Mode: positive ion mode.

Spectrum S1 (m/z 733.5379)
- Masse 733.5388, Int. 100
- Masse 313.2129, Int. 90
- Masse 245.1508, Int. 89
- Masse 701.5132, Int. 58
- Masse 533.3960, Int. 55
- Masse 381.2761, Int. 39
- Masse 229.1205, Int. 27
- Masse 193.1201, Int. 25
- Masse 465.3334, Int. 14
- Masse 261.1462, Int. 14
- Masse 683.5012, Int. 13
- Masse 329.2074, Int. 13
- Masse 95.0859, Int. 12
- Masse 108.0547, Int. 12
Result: Small ions: 95.0859 C7H11+. No confident formula. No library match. Observed at 472 s.

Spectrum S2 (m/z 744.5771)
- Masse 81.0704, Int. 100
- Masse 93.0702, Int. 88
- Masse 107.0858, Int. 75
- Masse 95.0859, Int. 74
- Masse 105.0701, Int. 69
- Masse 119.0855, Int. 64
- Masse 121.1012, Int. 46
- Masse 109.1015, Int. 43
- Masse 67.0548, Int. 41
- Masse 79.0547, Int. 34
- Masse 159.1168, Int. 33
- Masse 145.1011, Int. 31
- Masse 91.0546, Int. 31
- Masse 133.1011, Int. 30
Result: Small ions: 119.0855 C9H11+, 109.1015 C8H13+, 107.0858 C8H11+, 105.0701 C8H9+, 95.0859 C7H11+, 93.0702 C7H9+, 81.0704 C6H9+, 67.0548 C5H7+. No confident formula. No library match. Observed at 472 s.

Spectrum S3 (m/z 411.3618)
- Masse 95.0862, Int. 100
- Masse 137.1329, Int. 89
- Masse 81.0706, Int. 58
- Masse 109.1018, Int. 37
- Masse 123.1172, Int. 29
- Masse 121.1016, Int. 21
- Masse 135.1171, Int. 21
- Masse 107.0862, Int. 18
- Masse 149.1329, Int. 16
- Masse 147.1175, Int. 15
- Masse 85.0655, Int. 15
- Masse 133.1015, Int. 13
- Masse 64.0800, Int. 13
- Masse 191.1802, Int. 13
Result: Small ions: 149.1329 C11H17+, 137.1329 C10H17+, 123.1172 C9H15+, 109.1018 C8H13+, 107.0862 C8H11+, 95.0862 C7H11+. No confident formula. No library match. Observed at 472 s.

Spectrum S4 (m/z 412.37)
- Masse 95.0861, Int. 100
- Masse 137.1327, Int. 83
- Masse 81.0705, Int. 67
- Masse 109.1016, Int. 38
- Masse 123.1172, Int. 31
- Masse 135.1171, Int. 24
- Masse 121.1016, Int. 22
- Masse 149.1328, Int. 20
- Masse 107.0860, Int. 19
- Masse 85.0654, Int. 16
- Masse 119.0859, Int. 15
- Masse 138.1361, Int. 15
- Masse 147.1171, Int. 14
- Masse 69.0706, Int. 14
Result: Small ions: 149.1328 C11H17+, 137.1327 C10H17+, 123.1172 C9H15+, 109.1016 C8H13+, 107.0860 C8H11+, 95.0861 C7H11+, 85.0654 C5H9O+, 81.0705 C6H9+. No confident formula. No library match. Observed at 473 s.

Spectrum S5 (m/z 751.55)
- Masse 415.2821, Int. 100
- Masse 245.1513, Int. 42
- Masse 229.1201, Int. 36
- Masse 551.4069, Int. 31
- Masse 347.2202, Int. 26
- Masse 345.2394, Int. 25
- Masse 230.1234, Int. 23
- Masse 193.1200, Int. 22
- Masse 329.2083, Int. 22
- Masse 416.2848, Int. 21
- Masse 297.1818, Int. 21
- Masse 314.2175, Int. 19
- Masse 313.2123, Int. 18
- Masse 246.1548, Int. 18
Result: No confident formula. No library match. Observed at 473 s.

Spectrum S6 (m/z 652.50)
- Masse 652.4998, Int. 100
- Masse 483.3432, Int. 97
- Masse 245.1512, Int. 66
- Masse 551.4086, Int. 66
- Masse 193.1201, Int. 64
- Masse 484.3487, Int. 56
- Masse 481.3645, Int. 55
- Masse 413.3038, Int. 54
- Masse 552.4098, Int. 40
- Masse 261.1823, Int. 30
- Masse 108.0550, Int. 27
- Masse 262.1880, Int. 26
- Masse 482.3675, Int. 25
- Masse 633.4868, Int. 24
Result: No confident formula. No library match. Observed at 474 s.

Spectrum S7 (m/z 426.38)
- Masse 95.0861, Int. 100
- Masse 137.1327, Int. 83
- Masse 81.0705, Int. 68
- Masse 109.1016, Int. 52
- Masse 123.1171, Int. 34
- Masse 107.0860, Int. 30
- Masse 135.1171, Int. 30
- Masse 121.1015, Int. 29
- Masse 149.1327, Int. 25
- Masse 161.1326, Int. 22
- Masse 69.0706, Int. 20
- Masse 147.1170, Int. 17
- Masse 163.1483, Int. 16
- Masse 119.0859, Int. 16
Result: Ion formula probably C30H49O+. The selected precursor is its M+1 isotope peak. (p = 0.54). Observed at 474 s.

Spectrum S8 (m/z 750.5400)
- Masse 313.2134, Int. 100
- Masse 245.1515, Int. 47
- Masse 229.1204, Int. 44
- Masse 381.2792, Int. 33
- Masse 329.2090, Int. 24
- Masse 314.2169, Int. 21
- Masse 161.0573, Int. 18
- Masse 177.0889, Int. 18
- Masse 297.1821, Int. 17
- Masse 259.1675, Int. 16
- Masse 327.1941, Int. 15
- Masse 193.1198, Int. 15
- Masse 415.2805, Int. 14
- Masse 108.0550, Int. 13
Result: No confident formula. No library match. Observed at 475 s.

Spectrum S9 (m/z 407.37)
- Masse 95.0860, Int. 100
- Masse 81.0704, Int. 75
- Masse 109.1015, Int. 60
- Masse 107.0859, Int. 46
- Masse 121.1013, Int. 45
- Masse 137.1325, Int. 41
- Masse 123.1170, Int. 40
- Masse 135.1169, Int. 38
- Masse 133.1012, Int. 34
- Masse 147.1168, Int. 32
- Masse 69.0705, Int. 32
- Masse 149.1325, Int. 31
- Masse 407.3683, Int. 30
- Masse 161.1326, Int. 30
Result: Small ions: 149.1325 C11H17+, 137.1325 C10H17+, 123.1170 C9H15+, 109.1015 C8H13+, 107.0859 C8H11+, 95.0860 C7H11+, 81.0704 C6H9+, 69.0705 C5H9+. No confident formula. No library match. Observed at 475 s.

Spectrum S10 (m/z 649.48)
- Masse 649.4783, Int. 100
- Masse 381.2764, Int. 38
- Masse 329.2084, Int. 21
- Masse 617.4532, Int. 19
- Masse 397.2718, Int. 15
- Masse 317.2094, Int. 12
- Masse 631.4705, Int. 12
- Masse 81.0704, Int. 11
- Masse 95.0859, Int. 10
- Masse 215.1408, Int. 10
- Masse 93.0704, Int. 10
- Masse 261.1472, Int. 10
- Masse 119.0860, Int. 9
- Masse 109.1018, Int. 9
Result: Small ions: 119.0860 C9H11+, 109.1018 C8H13+, 95.0859 C7H11+, 93.0704 C7H9+, 81.0704 C6H9+. No confident formula. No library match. Observed at 475 s.

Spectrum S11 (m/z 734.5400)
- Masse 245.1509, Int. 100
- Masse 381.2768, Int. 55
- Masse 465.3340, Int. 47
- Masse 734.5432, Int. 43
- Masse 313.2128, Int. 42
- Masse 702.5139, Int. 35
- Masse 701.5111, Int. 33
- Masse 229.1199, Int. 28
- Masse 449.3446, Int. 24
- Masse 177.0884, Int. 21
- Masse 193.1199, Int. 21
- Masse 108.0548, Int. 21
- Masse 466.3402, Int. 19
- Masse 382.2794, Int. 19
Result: No confident formula. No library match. Observed at 475 s.

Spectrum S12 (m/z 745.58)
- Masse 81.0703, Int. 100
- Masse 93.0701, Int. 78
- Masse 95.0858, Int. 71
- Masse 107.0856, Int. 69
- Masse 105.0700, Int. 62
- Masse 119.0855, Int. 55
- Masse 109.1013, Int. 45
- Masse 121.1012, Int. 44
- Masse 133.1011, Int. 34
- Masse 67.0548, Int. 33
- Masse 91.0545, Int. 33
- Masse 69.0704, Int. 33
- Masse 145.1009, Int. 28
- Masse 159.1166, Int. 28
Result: Small ions: 119.0855 C9H11+, 109.1013 C8H13+, 107.0856 C8H11+, 105.0700 C8H9+, 95.0858 C7H11+, 93.0701 C7H9+, 81.0703 C6H9+, 67.0548 C5H7+. No confident formula. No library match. Observed at 475 s.

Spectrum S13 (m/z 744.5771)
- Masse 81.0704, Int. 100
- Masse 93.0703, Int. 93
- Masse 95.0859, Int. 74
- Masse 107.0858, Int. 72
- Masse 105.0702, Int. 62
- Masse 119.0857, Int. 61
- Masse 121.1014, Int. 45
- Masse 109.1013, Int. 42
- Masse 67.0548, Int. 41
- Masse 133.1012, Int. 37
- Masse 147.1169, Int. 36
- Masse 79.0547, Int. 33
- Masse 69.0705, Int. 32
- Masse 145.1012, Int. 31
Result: Small ions: 119.0857 C9H11+, 109.1013 C8H13+, 107.0858 C8H11+, 105.0702 C8H9+, 95.0859 C7H11+, 93.0703 C7H9+, 81.0704 C6H9+, 67.0548 C5H7+. No confident formula. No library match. Observed at 476 s.

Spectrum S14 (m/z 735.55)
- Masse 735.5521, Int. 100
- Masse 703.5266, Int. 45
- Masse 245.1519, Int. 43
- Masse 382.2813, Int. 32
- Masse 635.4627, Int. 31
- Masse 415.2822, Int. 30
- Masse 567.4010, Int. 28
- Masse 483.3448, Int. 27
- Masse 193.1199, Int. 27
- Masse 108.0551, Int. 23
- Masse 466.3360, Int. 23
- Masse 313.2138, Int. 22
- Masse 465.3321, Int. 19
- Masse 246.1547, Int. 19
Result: No confident formula. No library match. Observed at 476 s.

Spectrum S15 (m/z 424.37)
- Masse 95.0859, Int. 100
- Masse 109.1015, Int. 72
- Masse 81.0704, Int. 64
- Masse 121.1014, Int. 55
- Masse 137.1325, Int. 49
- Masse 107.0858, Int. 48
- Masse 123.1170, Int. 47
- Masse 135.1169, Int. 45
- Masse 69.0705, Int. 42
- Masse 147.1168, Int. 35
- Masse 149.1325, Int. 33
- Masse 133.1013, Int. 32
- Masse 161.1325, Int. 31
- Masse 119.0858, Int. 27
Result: Small ions: 149.1325 C11H17+, 137.1325 C10H17+, 123.1170 C9H15+, 109.1015 C8H13+, 107.0858 C8H11+, 95.0859 C7H11+, 81.0704 C6H9+, 69.0705 C5H9+. No confident formula. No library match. Observed at 477 s.

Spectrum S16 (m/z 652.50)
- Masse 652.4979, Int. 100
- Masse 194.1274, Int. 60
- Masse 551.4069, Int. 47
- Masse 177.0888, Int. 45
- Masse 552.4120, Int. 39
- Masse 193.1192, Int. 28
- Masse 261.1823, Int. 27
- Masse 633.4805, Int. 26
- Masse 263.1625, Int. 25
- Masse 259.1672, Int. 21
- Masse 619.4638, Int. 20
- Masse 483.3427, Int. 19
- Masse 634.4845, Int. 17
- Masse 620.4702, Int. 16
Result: No confident formula. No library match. Observed at 477 s.

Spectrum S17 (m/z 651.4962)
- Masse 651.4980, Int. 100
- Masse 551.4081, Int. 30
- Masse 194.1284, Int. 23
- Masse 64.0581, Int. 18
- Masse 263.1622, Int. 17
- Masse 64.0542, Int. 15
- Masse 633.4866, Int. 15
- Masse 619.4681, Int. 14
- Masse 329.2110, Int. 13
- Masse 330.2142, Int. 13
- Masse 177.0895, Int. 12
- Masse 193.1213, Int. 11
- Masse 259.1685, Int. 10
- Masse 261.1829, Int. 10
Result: No confident formula. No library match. Observed at 477 s.

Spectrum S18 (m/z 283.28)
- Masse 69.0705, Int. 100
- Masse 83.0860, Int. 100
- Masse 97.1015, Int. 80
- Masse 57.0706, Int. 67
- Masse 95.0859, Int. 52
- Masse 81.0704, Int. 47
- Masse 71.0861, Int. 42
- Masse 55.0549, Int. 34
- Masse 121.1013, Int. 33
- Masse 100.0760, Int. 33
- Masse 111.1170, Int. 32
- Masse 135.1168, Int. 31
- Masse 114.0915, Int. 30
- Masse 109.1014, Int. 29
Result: Small ions: 83.0860 C6H11+, 81.0704 C6H9+, 71.0861 C5H11+, 69.0705 C5H9+. No confident formula. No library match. Observed at 478 s.

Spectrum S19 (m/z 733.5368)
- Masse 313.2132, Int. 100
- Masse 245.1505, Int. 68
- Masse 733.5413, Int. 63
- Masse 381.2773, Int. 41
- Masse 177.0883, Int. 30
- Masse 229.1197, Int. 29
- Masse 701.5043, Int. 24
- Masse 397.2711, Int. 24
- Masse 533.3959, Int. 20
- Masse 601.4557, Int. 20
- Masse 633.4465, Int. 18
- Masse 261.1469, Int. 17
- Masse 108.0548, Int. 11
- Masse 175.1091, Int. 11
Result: No confident formula. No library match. Observed at 479 s.

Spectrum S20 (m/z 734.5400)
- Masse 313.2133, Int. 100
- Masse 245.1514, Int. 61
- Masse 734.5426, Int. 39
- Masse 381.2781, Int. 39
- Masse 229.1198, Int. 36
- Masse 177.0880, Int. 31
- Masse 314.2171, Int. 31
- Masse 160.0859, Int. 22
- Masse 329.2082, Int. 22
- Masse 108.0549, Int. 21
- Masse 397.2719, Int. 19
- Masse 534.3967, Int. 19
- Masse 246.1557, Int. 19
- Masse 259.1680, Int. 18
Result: No confident formula. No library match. Observed at 479 s.

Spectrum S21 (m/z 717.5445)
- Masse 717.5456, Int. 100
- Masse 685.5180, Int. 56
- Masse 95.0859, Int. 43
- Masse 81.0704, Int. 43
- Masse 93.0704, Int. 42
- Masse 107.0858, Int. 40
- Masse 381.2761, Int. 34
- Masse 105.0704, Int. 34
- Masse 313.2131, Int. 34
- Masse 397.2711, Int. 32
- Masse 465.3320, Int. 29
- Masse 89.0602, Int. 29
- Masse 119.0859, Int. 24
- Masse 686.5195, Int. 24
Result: Small ions: 119.0859 C9H11+, 107.0858 C8H11+, 105.0704 C8H9+, 95.0859 C7H11+, 93.0704 C7H9+, 89.0602 C4H9O2+, 81.0704 C6H9+. Commonly read as 89.0602 (polyethylene glycol unit), though other structures fit. No confident formula. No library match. Observed at 480 s.

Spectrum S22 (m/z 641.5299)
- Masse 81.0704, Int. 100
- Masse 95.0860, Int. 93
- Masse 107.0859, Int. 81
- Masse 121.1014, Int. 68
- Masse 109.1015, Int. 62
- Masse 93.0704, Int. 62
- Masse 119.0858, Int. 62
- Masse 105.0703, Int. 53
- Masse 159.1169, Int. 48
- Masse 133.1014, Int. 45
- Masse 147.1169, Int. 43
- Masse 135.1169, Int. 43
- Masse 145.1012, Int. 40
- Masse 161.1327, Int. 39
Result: Small ions: 159.1169 C12H15+, 119.0858 C9H11+, 109.1015 C8H13+, 107.0859 C8H11+, 105.0703 C8H9+, 95.0860 C7H11+, 93.0704 C7H9+, 81.0704 C6H9+. No confident formula. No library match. Observed at 480 s.

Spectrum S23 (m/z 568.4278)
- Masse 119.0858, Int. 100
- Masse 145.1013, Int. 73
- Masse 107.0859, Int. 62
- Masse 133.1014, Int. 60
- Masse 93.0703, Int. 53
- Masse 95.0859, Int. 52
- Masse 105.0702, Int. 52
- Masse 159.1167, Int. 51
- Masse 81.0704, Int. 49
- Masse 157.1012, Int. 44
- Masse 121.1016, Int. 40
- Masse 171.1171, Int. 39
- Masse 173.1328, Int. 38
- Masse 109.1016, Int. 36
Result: Small ions: 159.1167 C12H15+, 145.1013 C11H13+, 119.0858 C9H11+, 107.0859 C8H11+, 105.0702 C8H9+, 95.0859 C7H11+, 93.0703 C7H9+, 81.0704 C6H9+. No confident formula. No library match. Observed at 480 s.

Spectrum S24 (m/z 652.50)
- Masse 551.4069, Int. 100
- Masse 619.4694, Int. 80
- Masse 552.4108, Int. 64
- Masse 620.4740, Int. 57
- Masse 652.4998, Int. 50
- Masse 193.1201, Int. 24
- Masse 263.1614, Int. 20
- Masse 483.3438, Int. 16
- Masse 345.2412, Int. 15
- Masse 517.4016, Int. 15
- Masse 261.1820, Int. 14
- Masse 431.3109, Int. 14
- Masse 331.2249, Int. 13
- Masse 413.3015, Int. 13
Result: No confident formula. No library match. Observed at 481 s.

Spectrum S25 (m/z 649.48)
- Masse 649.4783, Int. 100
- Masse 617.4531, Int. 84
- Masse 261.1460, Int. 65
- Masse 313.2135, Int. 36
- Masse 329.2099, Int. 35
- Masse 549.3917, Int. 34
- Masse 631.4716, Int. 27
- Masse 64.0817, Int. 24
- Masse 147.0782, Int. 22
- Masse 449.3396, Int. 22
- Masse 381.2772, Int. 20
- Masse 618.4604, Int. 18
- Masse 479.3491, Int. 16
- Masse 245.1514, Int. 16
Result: No confident formula. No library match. Observed at 482 s.

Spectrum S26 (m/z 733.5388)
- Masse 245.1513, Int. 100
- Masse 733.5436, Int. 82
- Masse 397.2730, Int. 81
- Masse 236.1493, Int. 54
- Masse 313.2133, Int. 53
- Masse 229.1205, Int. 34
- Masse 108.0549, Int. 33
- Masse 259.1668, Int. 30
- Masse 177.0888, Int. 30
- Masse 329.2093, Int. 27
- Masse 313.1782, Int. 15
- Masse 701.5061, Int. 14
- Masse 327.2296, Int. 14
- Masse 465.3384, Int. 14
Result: No confident formula. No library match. Observed at 482 s.

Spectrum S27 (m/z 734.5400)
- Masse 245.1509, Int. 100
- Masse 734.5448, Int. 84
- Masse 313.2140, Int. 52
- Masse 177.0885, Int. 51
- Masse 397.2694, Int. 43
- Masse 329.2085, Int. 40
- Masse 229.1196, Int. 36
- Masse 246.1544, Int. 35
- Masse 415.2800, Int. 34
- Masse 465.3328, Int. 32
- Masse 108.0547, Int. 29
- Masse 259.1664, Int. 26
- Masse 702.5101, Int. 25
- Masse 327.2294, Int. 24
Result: No confident formula. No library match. Observed at 483 s.

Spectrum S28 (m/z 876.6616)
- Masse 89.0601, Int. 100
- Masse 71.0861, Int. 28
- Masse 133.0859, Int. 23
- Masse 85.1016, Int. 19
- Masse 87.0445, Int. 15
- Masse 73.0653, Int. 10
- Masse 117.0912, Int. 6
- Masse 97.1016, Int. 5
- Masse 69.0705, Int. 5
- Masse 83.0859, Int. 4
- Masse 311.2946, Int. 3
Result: Small ions: 117.0912 C6H13O2+, 97.1016 C7H13+, 89.0601 C4H9O2+, 87.0445 C4H7O2+, 85.1016 C6H13+, 73.0653 C4H9O+, 71.0861 C5H11+. Commonly read as 89.0601 (polyethylene glycol unit), though other structures fit. No confident formula. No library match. Observed at 484 s.

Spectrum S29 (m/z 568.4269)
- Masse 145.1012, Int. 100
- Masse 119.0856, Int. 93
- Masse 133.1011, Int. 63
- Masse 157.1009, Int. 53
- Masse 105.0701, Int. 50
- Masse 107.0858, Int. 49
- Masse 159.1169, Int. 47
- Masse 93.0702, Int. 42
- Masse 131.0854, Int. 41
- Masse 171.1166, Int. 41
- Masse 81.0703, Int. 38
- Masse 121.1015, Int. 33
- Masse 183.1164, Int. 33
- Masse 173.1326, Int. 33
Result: Small ions: 159.1169 C12H15+, 157.1009 C12H13+, 145.1012 C11H13+, 131.0854 C10H11+, 119.0856 C9H11+, 107.0858 C8H11+, 105.0701 C8H9+, 93.0702 C7H9+. No confident formula. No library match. Observed at 484 s.

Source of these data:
Organism: Euphorbiaceae
Instrument: Q-Exactive Plus
Preparation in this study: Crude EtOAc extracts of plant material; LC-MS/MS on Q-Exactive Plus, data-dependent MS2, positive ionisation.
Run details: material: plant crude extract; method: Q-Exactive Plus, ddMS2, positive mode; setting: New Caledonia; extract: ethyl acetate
Project: New Caledonian Euphorbiaceae part2
Repository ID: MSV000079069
